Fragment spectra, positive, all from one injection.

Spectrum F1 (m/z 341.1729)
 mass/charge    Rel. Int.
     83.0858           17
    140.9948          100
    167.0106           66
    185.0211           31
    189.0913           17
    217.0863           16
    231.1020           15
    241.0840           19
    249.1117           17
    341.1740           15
Ion formula probably C19H26NaO4+. Another ion of the same compound would help confirm this. Eluted at 525 s.
Peak formulas, by exact mass: 83.0858: C6H11+ | 185.0211: C9H6NaO3+ | 189.0913: C12H13O2+ | 217.0863: C13H13O3+ | 231.1020: C14H15O3+ | 241.0840: C13H14NaO3+ | 249.1117: C14H17O4+ (C5H9Na lost) | 341.1740: C19H26NaO4+ (precursor)

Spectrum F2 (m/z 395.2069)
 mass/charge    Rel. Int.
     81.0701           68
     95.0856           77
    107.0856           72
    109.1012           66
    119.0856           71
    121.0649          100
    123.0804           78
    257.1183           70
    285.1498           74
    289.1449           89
Likely formula C21H30O7 ([M+H]+, ion C21H31O7+). Eluted at 568 s.
Peak formulas, by exact mass: 81.0701: C6H9+ | 95.0856: C7H11+ | 107.0856: C8H11+ | 109.1012: C8H13+ | 119.0856: C9H11+ | 121.0649: C8H9O+ | 123.0804: C8H11O+

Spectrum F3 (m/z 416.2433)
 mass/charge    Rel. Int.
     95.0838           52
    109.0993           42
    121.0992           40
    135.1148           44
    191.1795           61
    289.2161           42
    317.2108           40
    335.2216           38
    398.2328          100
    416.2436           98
The ion is C24H34NO5+. This scan alone may not settle the call. Eluted at 623 s.

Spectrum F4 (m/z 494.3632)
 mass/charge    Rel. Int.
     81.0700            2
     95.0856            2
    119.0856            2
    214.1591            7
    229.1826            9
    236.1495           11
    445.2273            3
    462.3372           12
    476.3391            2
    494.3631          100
Neutral losses: CH4O to 462.3372. Small ions: 119.0856 C9H11+, 95.0856 C7H11+, 81.0700 C6H9+. Eluted at 585 s.

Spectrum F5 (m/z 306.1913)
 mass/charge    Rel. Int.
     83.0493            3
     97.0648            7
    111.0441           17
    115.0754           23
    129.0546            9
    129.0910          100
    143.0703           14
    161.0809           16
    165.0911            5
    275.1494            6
[M+NH4]+ of C14H24O6; a weak lead is 6-O-(6-methoxy-6-oxohexyl) 1-O-methyl hexanedioate, COC(=O)CCCCCOC(=O)CCCCC(=O)OC or something close to it. Eluted at 545 s.
Ranked candidates for C14H24O6 [M+NH4]+: 0.27 6-O-(6-methoxy-6-oxohexyl) 1-O-methyl hexanedioate, COC(=O)CCCCCOC(=O)CCCCC(=O)OC | 0.73 not listed
Peak formulas, by exact mass: 97.0648: C6H9O+ | 111.0441: C6H7O2+ | 115.0754: C6H11O2+ | 129.0546: C6H9O3+ | 129.0910: C7H13O2+ | 143.0703: C7H11O3+ | 161.0809: C7H13O4+ | 165.0911: C10H13O2+ | 275.1494: C13H23O6+ (CH5N lost)

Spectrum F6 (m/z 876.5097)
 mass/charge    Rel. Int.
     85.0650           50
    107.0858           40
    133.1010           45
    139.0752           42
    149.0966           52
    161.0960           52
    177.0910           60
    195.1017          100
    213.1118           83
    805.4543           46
[M+NH4]+ of C47H70O14; a weak lead is CC1=CC(C)CC2(C)CCC(O2)C23CCC(C)(CC(O2)C2OC(C)(CC2=O)C2OC4(CCCC(O4)C(C)C(=O)OC4CC(C5(O)OCCC(C)C5O)OC4C=C1)CCC2O)O3 or something close to it. Eluted at 620 s.
Peak formulas, by exact mass: 85.0650: C5H9O+ | 107.0858: C8H11+ | 133.1010: C10H13+ | 139.0752: C8H11O2+ | 149.0966: C10H13O+ | 161.0960: C11H13O+ | 177.0910: C11H13O2+ | 195.1017: C11H15O3+ | 213.1118: C11H17O4+ | 805.4543: C47H65O11+ (H9NO3 lost)

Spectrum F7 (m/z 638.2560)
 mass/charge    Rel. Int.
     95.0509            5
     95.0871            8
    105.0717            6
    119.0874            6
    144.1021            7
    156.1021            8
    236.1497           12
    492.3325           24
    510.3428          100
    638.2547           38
Small ions: 156.1021 C8H14NO2+, 144.1021 C7H14NO2+. Eluted at 534 s.

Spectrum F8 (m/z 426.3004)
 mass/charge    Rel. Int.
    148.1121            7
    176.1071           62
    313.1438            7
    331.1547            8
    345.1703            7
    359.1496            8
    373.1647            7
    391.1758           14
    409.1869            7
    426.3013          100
Ranked ion formulas (unconfirmed): C27H40NO3+, score 0.51. The first would be C27H39NO3 as [M+H]+. If C27H40NO3+: fragments: 176.1071 C11H14NO+, 148.1121 C10H14N+. Eluted at 409 s.

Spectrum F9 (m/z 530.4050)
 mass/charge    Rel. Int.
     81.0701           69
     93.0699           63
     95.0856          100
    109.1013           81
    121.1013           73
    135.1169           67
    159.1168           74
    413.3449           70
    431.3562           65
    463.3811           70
Ion formula probably C29H56NO7+. Another ion of the same compound would help confirm this. Eluted at 679 s.
Peak formulas, by exact mass: 81.0701: C6H9+ | 93.0699: C7H9+ | 95.0856: C7H11+ | 109.1013: C8H13+ | 121.1013: C9H13+ | 135.1169: C10H15+ | 159.1168: C12H15+

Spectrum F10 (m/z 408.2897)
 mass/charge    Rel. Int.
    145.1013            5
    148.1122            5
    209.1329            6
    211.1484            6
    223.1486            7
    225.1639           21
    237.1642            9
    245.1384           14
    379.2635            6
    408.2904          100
Ion formula probably C27H38NO2+. Eluted at 491 s.
Peak formulas, by exact mass: 145.1013: C11H13+ | 148.1122: C10H14N+ | 209.1329: C16H17+ | 211.1484: C16H19+ | 223.1486: C17H19+ | 225.1639: C17H21+ | 237.1642: C18H21+ | 379.2635: C26H35O2+ (CH3N lost) | 408.2904: C27H38NO2+ (precursor)

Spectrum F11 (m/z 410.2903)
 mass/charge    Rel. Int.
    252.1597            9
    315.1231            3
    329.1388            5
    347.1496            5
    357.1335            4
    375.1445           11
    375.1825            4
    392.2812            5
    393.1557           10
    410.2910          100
Ion formula probably C23H40NO5+. The call may need more than this one scan. Eluted at 344 s.

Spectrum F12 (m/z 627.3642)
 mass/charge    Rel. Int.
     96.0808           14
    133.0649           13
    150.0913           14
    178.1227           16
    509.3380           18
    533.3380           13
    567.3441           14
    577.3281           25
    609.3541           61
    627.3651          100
Ion formula probably C35H51N2O8+. Eluted at 478 s.
Peak formulas, by exact mass: 96.0808: C6H10N+ | 133.0649: C9H9O+ | 150.0913: C9H12NO+ | 178.1227: C11H16NO+ | 509.3380: C31H45N2O4+ | 533.3380: C33H45N2O4+ (C2H6O4 lost) | 567.3441: C33H47N2O6+ (C2H4O2 lost) | 577.3281: C34H45N2O6+ (CH6O2 lost) | 609.3541: C35H49N2O7+ (H2O lost) | 627.3651: C35H51N2O8+ (precursor)

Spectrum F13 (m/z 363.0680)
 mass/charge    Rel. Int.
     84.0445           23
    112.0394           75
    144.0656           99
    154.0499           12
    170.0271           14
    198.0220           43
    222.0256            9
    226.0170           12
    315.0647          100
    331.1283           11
Likely formula C13H18N2O6S2 ([M+H]+, ion C13H19N2O6S2+). Eluted at 333 s.
Peak formulas, by exact mass: 84.0445: C4H6NO+ | 112.0394: C5H6NO2+ | 144.0656: C6H10NO3+ | 154.0499: C7H8NO3+ | 170.0271: C7H8NO2S+ | 198.0220: C8H8NO3S+ | 222.0256: C7H12NO3S2+ | 226.0170: C9H8NO4S+ | 315.0647: C12H15N2O6S+ (CH4S lost)

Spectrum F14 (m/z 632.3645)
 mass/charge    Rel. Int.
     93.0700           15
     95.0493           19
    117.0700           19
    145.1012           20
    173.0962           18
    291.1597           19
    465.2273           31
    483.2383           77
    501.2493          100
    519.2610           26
Small ions: 145.1012 C11H13+, 117.0700 C9H9+, 95.0493 C6H7O+, 93.0700 C7H9+. Eluted at 508 s.

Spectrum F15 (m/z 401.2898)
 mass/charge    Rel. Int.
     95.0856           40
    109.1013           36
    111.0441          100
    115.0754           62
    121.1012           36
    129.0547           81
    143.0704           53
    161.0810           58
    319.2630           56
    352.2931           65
Likely formula C22H40O6 ([M+H]+, ion C22H41O6+). Eluted at 669 s.
Peak formulas, by exact mass: 95.0856: C7H11+ | 109.1013: C8H13+ | 111.0441: C6H7O2+ | 115.0754: C6H11O2+ | 121.1012: C9H13+ | 129.0547: C6H9O3+ | 143.0704: C7H11O3+ | 161.0810: C7H13O4+ | 319.2630: C21H35O2+ (CH6O4 lost)

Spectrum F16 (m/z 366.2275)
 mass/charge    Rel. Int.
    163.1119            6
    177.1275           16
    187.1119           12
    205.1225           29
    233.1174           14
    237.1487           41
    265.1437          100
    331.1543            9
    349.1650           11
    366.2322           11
Likely formula C20H28O5 ([M+NH4]+, ion C20H32NO5+). Eluted at 410 s.
Peak formulas, by exact mass: 163.1119: C11H15O+ | 177.1275: C12H17O+ | 187.1119: C13H15O+ | 205.1225: C13H17O2+ | 233.1174: C14H17O3+ | 237.1487: C14H21O3+ | 265.1437: C15H21O4+

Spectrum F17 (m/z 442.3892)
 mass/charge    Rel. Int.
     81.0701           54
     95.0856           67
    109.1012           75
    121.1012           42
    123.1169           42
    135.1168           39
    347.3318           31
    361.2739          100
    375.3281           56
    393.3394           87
The ion is C26H52NO4+. Eluted at 689 s.
Peak formulas, by exact mass: 81.0701: C6H9+ | 95.0856: C7H11+ | 109.1012: C8H13+ | 121.1012: C9H13+ | 123.1169: C9H15+ | 135.1168: C10H15+ | 347.3318: C24H43O+ (C2H9NO3 lost)

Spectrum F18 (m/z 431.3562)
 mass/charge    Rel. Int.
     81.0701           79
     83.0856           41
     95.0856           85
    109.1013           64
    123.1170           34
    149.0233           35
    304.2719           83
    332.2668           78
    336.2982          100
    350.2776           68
Ion formula probably C24H48NO5+. What was isolated is the M+1 isotope of that ion. Eluted at 680 s.

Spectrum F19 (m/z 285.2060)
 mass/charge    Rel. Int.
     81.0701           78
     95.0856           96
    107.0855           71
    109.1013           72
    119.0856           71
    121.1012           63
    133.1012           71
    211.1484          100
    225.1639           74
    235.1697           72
The ion is C16H29O4+. Eluted at 634 s.
Peak formulas, by exact mass: 81.0701: C6H9+ | 95.0856: C7H11+ | 107.0855: C8H11+ | 109.1013: C8H13+ | 119.0856: C9H11+ | 121.1012: C9H13+ | 133.1012: C10H13+ | 235.1697: C15H23O2+ (CH6O2 lost)

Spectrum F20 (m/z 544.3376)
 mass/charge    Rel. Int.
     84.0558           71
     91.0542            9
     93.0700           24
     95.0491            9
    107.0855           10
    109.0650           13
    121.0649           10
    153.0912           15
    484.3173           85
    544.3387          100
Likely formula C30H45N3O6 ([M+H]+, ion C30H46N3O6+). Eluted at 536 s.
Peak formulas, by exact mass: 84.0558: C3H6N3+ | 91.0542: C7H7+ | 93.0700: C7H9+ | 95.0491: C6H7O+ | 107.0855: C8H11+ | 109.0650: C7H9O+ | 121.0649: C8H9O+ | 153.0912: C9H13O2+ | 484.3173: C28H42N3O4+ (C2H4O2 lost) | 544.3387: C30H46N3O6+ (precursor)

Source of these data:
Mass spectrometer: Q Exactive
Study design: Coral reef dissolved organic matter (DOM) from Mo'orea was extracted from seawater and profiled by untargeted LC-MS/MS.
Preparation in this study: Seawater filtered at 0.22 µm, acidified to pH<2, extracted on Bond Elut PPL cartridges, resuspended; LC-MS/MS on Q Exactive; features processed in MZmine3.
Method: Q Exactive LC-MS/MS, PPL extract
Run type: standard
Study: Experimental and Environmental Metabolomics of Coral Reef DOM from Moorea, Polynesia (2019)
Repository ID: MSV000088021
